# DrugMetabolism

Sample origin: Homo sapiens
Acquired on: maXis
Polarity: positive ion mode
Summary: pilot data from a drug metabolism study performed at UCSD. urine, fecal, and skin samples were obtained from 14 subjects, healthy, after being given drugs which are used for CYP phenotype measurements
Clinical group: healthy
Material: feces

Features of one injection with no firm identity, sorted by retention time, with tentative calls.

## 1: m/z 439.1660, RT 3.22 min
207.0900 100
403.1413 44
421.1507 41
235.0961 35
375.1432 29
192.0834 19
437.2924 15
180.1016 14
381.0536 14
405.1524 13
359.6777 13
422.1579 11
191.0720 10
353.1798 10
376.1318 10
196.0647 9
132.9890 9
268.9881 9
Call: Ion C22H24ClN6O2+, likely [M+H]+ of C22H23ClN6O2; structure open.
Assigned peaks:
  m/z 376.1318 C21H19ClN5+ (CH5NO2 lost)
  m/z 403.1413 C22H20ClN6+ (2 H2O lost)
  m/z 421.1507 C22H22ClN6O+ (H2O lost)
Chance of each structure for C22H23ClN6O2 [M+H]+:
  CCCC(O)c1nc(Cl)c(CO)n1Cc1ccc(-c2ccccc2-c2nn[nH]n2)cc1, p=30%
  CC(O)CCc1nc(Cl)c(CO)n1Cc1ccc(-c2ccccc2-c2nn[nH]n2)cc1, p=29%
  other, p=41%

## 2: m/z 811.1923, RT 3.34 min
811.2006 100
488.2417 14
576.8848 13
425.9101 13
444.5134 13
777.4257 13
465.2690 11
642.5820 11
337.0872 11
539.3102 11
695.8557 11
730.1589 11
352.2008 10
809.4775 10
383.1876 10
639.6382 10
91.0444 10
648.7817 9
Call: Best ion formula, uncertain: C42H31N6O12+. This scan alone may not settle the call.

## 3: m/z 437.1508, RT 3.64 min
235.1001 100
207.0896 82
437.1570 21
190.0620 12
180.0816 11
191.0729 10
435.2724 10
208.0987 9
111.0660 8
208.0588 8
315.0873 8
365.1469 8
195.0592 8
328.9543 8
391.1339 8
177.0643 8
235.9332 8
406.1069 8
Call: [M+H]+ of C22H21ClN6O2; best candidate, uncertain: Losartan carboxylic acid, CCCCc1nc(Cl)c(C(=O)O)n1Cc1ccc(-c2ccccc2-c2nn[nH]n2)cc1. Class: Azoles.
Assigned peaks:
  m/z 111.0660 C4H7N4+
  m/z 180.0816 C13H10N+
  m/z 235.1001 C13H16ClN2+
  m/z 406.1069 C21H17ClN5O2+ (CH5N lost)
Chance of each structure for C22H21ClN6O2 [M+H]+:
  Losartan carboxylic acid, CCCCc1nc(Cl)c(C(=O)O)n1Cc1ccc(-c2ccccc2-c2nn[nH]n2)cc1, p=56%
  other, p=44%

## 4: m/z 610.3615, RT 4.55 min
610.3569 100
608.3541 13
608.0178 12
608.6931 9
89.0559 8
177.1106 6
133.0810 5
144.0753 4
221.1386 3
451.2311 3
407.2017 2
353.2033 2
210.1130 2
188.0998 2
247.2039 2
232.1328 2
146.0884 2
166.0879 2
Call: Best ion formula, uncertain: C33H48N5O6+. This ion alone may not settle the call.
